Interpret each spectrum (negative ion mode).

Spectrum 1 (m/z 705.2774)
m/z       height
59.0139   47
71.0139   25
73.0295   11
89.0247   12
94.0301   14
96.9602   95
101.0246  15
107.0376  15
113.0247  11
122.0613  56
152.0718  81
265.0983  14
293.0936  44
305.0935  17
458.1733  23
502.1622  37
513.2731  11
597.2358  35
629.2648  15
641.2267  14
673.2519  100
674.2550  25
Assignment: Mass differences fit CH4O to 673.2519. Low-mass fragments fit 152.0718 C8H10NO2-, 122.0613 C7H8NO-, 101.0246 C4H5O3-, 71.0139 C3H3O2-, 59.0139 C2H3O2-. No confident formula. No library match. CE 27.5.

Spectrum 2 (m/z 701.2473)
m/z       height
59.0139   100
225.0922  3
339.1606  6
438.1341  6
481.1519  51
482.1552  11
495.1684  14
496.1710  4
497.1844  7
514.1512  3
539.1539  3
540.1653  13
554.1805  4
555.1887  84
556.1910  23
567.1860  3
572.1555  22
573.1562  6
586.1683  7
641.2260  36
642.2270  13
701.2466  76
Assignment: Mass differences fit C2H4O2 to 641.2260, C6H10O4 to 555.1887. Low-mass fragments fit 59.0139 C2H3O2-. Ranked ion formulas (unconfirmed): C33H38FN4O12- (score 0.81, explains 95%). If right, neutral C33H39FN4O12, [M-H]-. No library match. CE 27.5.

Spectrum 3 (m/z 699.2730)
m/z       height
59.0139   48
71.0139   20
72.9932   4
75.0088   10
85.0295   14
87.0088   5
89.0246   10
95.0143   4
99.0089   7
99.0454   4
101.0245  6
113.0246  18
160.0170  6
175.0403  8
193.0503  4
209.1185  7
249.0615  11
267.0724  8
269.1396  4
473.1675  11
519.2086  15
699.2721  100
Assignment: Mass differences fit C6H12O6 to 519.2086. C29H47O19-; most likely C29H48O19 as [M-H]-. No structure assigned. CE 27.5.

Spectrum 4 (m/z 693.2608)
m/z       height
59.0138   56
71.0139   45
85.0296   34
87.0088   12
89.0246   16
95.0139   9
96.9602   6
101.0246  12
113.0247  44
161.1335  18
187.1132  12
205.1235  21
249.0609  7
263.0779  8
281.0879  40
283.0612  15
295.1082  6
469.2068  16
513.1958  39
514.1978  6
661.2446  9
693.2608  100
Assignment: Tentative composition C30H45O18-. CE 27.5.

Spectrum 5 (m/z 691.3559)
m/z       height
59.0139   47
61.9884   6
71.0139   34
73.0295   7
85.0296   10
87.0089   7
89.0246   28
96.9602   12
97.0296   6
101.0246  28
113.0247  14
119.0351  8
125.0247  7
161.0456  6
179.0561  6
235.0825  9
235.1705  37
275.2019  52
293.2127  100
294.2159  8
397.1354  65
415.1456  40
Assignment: Tentative composition C33H55O15-. CE 27.5.

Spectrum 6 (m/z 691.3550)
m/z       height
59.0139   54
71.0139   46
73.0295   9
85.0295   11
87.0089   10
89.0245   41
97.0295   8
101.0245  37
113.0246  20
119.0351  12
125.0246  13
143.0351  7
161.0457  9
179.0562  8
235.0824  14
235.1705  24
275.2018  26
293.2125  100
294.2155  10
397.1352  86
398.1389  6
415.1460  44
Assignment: Tentative composition C33H55O15-. CE 27.5.

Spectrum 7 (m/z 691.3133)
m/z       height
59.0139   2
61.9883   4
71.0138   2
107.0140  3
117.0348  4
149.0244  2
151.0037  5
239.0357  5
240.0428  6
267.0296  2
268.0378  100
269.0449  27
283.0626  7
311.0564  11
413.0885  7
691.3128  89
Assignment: C39H47O11-; most likely C39H48O11 as [M-H]-. No structure assigned. CE 27.5.

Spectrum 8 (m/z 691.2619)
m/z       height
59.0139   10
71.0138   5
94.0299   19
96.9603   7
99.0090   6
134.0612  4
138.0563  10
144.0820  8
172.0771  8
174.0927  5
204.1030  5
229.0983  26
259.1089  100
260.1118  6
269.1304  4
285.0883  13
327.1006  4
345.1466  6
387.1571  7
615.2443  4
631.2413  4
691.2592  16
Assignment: Low-mass fragments fit 144.0820 C10H10N-, 138.0563 C7H8NO2-, 99.0090 C4H3O3-, 94.0299 C5H4NO-, 59.0139 C2H3O2-. Ranked ion formulas (unconfirmed): C35H39N4O11- (score 0.26, explains 92%). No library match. CE 27.5.

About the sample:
Species named by the depositors: Amorpha fruticosa
MS platform: Q Exactive
Title: Reference metabolome of Amorpha fruticosa, several tissues, redundant spectra removed
